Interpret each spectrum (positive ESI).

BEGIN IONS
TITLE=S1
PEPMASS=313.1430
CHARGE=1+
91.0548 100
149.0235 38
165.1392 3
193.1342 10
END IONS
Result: Likely Benzyl butyl phthalate, CCCCOC(=O)c1ccccc1C(=O)OCc1ccccc1 or a close isomer (C19H20O4, [M+H]+). Observed at 3.3 min. Energy setting: 35.
Ranked candidates for C19H20O4 [M+H]+: Benzyl butyl phthalate, CCCCOC(=O)c1ccccc1C(=O)OCc1ccccc1: 0.86; none of these: 0.14
Fragment ions: 149.0235: C8H5O3+; 91.0548: C7H7+

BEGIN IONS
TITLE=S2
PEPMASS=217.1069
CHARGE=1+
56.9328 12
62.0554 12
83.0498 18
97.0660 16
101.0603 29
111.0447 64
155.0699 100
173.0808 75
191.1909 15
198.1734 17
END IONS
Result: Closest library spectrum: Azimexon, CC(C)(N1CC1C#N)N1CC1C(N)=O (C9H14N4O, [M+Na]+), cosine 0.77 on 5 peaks; too weak to name it. Tentative formulas, best first: C10H17O5+, score 0.80. If right, neutral C10H16O5, [M+H]+. Under C10H17O5+: fragments: 173.0808 C8H13O4+, 155.0699 C8H11O3+, 111.0447 C6H7O2+, 101.0603 C5H9O2+, 97.0660 C6H9O+, 83.0498 C5H7O+. Observed at 3.4 min. Energy setting: 35.

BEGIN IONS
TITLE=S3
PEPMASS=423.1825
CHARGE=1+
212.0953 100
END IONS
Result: Ion formula probably C14H35N2O8S2+. Another ion of the same compound would help confirm this. Observed at 3.4 min. Energy setting: 35.
Fragment ions: 212.0953: C7H18NO4S+

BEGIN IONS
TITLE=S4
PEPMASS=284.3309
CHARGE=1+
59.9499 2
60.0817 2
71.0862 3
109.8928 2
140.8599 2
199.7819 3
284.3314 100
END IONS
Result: [M]+ of C19H42N; a weak lead is cetrimonium, CCCCCCCCCCCCCCCC[N+](C)(C)C or something close to it. Observed at 3.5 min. Energy setting: 35.

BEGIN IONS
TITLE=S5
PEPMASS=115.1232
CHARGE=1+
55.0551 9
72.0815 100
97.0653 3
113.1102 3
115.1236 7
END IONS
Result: Likely formula C6H14N2 ([M+H]+, ion C6H15N2+). Observed at 3.5 min. Energy setting: 35.
Fragment ions: 115.1236: C6H15N2+ precursor; 72.0815: C4H10N+ (C2H5N lost); 55.0551: C4H7+ (C2H8N2 lost)

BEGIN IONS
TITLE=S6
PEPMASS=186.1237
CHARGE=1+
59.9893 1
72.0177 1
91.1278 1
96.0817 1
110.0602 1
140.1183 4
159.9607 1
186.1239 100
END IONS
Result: Ion formula probably C8H16N3O2+. A better scan would help confirm this. Observed at 3.5 min. Energy setting: 35.
Fragment ions: 186.1239: C8H16N3O2+ precursor; 140.1183: C7H14N3+ (CH2O2 lost); 110.0602: C6H8NO+ (C2H8N2O lost); 96.0817: C6H10N+ (C2H6N2O2 lost)

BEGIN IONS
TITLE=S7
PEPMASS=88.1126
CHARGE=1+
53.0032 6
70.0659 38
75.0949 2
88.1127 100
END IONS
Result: Ion formula probably C5H14N+. Observed at 3.5 min. Energy setting: 35.

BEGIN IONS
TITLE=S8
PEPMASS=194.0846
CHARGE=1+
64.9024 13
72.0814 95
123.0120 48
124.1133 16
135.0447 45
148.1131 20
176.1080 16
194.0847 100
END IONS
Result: By mass alone: 72.0814 C4H10N+. Observed at 3.6 min. Energy setting: 35.

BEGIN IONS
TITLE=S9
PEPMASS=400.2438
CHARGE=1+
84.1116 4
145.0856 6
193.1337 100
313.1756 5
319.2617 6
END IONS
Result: Tentative formulas, best first: C19H34N3O6+, score 0.20. Observed at 3.6 min. Energy setting: 35.

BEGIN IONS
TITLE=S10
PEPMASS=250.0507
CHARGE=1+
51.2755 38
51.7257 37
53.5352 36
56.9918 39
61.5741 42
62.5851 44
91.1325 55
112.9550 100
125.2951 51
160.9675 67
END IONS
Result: Composition C7H17KNO4S+; not identified further. Another ion of the same compound would help confirm this. Much of the strong signal is not assigned to this ion. Observed at 3.7 min. Energy setting: 35.

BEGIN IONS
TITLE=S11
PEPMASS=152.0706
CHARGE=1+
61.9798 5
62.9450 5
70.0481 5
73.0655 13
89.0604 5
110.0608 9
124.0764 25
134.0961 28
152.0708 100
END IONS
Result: Composition C8H10NO2+; not identified further. The spectrum may be mixed. Observed at 3.7 min. Energy setting: 35.

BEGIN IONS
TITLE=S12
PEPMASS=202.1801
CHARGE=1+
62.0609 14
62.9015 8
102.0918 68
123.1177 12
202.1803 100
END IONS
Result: Likely 4-Hydroxy-1-(2-hydroxyethyl)-2,2,6,6-tetramethylpiperidine, CC1(C)CC(O)CC(C)(C)N1CCO (C11H23NO2, [M+H]+). Class: Piperidines. Observed at 3.7 min. Energy setting: 35.
Ranked candidates for C11H23NO2 [M+H]+: 4-Hydroxy-1-(2-hydroxyethyl)-2,2,6,6-tetramethylpiperidine, CC1(C)CC(O)CC(C)(C)N1CCO: 0.78; 1-(2-hydroxyethyl)-2,2,5,6-tetramethylpiperidin-4-ol, CC1C(O)CC(C)(C)N(CCO)C1C: 0.04; 1-(2-hydroxyethyl)-2,2,5,5-tetramethylpiperidin-4-ol, CC1(C)CN(CCO)C(C)(C)CC1O: 0.04; none of these: 0.14
Fragment ions: 202.1803: C11H24NO2+ precursor; 123.1177: C9H15+ (C2H9NO2 lost); 102.0918: C5H12NO+; 62.0609: C2H8NO+

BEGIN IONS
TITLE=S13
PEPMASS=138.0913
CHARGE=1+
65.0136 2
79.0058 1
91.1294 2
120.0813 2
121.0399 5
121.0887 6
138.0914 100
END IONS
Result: Ion formula probably C8H12NO+. Observed at 3.7 min. Energy setting: 35.

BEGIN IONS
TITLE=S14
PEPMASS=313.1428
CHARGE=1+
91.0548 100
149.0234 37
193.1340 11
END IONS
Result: Likely Benzyl butyl phthalate, CCCCOC(=O)c1ccccc1C(=O)OCc1ccccc1 or a close isomer (C19H20O4, [M+H]+). Class: Benzene and substituted derivatives. Observed at 3.7 min. Energy setting: 35.
Ranked candidates for C19H20O4 [M+H]+: Benzyl butyl phthalate, CCCCOC(=O)c1ccccc1C(=O)OCc1ccccc1: 0.86; none of these: 0.14
Fragment ions: 149.0234: C8H5O3+; 91.0548: C7H7+

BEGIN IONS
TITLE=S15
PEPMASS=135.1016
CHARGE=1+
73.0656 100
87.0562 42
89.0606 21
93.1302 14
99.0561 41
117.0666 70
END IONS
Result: [M+H]+ of C6H14O3; a weak lead is 2-(2-Ethoxyethoxy)ethanol, CCOCCOCCO or something close to it. Much of the strong signal is not assigned to this ion. Observed at 3.8 min. Energy setting: 35.

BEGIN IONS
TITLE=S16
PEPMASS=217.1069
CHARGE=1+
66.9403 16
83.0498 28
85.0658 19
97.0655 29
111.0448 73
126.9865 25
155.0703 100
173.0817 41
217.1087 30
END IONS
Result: Likely formula C10H16O5 ([M+H]+, ion C10H17O5+). Observed at 3.8 min. Energy setting: 35.
Ranked candidates: Lactone G (AA-DEG), O=C1CCCCC(=O)OCCOCCO1 as [M+H]+: 0.30; bis(2-hydroxyethyl) hexanedioate, O=C(CCCCC(=O)OCCO)OCCO as [M+H-H2O]+: 0.17; none of these: 0.53
Fragment ions: 217.1087: C10H17O5+ precursor; 173.0817: C8H13O4+ (C2H4O lost); 155.0703: C8H11O3+ (C2H6O2 lost); 111.0448: C6H7O2+; 97.0655: C6H9O+; 85.0658: C5H9O+; 83.0498: C5H7O+

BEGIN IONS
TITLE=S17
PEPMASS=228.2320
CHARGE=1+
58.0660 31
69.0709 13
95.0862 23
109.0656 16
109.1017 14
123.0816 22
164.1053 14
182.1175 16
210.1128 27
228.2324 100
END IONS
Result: Ion formula probably C14H30NO+. The spectrum may be mixed. Observed at 3.8 min. Energy setting: 35.

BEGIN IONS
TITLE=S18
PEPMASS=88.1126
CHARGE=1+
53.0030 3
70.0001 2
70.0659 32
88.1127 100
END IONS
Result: Ion formula probably C5H14N+. Observed at 3.9 min. Energy setting: 35.

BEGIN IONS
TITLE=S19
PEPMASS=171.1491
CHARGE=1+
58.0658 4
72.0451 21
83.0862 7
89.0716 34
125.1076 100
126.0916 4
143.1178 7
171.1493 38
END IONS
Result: Likely formula C9H18N2O ([M+H]+, ion C9H19N2O+). The spectrum may be mixed. Observed at 4.0 min. Energy setting: 35.
Fragment ions: 171.1493: C9H19N2O+ precursor; 143.1178: C7H15N2O+ (C2H4 lost); 126.0916: C7H12NO+ (C2H7N lost); 125.1076: C7H13N2+ (C2H6O lost); 89.0716: C3H9N2O+ (C6H10 lost); 83.0862: C6H11+ (C3H8N2O lost); 72.0451: C3H6NO+ (C6H13N lost); 58.0658: C3H8N+

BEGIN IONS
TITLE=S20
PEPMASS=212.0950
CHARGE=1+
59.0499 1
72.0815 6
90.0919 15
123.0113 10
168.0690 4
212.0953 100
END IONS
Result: Composition C7H18NO4S+; not identified further. Observed at 4.1 min. Energy setting: 35.
Ranked candidates for C7H17NO4S [M+H]+: C[N+](C)(CCO)CCCS(=O)(=O)[O-]: 0.30; none of these: 0.70
Fragment ions: 212.0953: C7H18NO4S+ precursor; 168.0690: C5H14NO3S+ (C2H4O lost); 123.0113: C3H7O3S+ (C4H11NO lost); 90.0919: C4H12NO+; 72.0815: C4H10N+; 59.0499: C3H7O+

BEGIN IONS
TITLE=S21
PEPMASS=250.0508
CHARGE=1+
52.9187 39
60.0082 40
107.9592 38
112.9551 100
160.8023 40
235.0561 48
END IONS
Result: Composition C7H17KNO4S+; not identified further. Another ion of the same compound would help confirm this. Much of the strong signal is not assigned to this ion. Observed at 4.1 min. Energy setting: 35.

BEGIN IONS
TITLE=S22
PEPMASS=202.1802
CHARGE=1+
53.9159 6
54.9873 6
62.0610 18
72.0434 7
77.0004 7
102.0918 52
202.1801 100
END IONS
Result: Likely 4-Hydroxy-1-(2-hydroxyethyl)-2,2,6,6-tetramethylpiperidine, CC1(C)CC(O)CC(C)(C)N1CCO (C11H23NO2, [M+H]+). Observed at 4.1 min. Energy setting: 35.
Ranked candidates for C11H23NO2 [M+H]+: 4-Hydroxy-1-(2-hydroxyethyl)-2,2,6,6-tetramethylpiperidine, CC1(C)CC(O)CC(C)(C)N1CCO: 0.82; none of these: 0.18
Fragment ions: 202.1801: C11H24NO2+ precursor; 102.0918: C5H12NO+; 72.0434: C3H6NO+; 62.0610: C2H8NO+

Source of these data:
Organism or sample type: Mus musculus
Instrument: Thermo Q Exactive Orbitrap
Material: primary NK cells from spleen
Treatment: IL-2 and IL-15 stimulation
Project: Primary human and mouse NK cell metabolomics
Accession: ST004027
